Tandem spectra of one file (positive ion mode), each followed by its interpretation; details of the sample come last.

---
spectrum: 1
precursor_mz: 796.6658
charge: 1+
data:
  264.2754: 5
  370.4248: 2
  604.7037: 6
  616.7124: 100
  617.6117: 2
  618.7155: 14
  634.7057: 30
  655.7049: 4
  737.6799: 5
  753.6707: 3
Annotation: Composition C47H90NO8+; not identified further. This scan alone may not settle the call. Much of the strong signal is not assigned to this ion. Retention time: 3745 s.

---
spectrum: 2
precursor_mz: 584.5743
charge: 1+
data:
  236.2368: 49  # C16H30N+
  264.2682: 100  # C18H34N+
  356.3520: 3
  584.5771: 33  # precursor
Annotation: Ion formula probably C40H74NO+. (p = 0.60). Retention time: 3746 s.

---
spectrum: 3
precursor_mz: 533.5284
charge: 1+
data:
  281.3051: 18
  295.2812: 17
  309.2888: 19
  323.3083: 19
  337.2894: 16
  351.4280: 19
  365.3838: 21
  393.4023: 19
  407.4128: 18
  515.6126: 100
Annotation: Ion formula probably C36H69O2+. Much of the strong signal is not assigned to this ion. Retention time: 3747 s.

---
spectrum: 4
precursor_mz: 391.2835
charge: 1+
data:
  93.0698: 39  # C7H9+
  95.0855: 59  # C7H11+
  107.0854: 26  # C8H11+
  109.1011: 34  # C8H13+
  121.1011: 27  # C9H13+
  123.1167: 13  # C9H15+
  135.1167: 21  # C10H15+
  149.0232: 100  # C8H5O3+
  292.2997: 73
  293.3032: 29
Annotation: Likely formula C24H38O4 ([M+H]+, ion C24H39O4+). (p = 0.75). Retention time: 3754 s.

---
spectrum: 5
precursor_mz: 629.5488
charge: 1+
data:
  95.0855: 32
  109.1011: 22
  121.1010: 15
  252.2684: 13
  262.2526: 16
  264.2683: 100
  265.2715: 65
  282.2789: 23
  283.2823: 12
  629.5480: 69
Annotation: Reads as inorganic or metal-containing ion. This scan alone may not settle the call. (p = 0.76). Retention time: 3759 s.

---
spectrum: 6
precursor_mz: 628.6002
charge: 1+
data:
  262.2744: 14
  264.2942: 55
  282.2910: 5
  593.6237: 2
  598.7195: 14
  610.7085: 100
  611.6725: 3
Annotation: Composition C42H78NO2+; not identified further. This scan alone may not settle the call. Much of the strong signal is not assigned to this ion. Retention time: 3762 s.

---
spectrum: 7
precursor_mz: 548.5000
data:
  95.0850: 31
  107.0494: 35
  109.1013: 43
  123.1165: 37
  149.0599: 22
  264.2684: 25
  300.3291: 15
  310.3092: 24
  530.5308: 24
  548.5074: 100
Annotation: Reads as inorganic or metal-containing ion. This scan alone may not settle the call. (p = 0.76). Retention time: 3768 s.

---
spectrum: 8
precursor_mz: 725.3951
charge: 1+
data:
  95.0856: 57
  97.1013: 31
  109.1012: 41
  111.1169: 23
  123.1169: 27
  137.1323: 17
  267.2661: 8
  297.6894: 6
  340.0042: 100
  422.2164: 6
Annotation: Fragments with one fitting formula: 137.1323 C10H17+, 123.1169 C9H15+, 111.1169 C8H15+, 109.1012 C8H13+, 97.1013 C7H13+, 95.0856 C7H11+. Formula: undetermined. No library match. Retention time: 3771 s.

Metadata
Source: Homo sapiens
Instrument: LTQ Orbitrap Velos
Treatment: icMERS-CoV infection
Time: 0 h
Material: primary human airway epithelial cells
Method: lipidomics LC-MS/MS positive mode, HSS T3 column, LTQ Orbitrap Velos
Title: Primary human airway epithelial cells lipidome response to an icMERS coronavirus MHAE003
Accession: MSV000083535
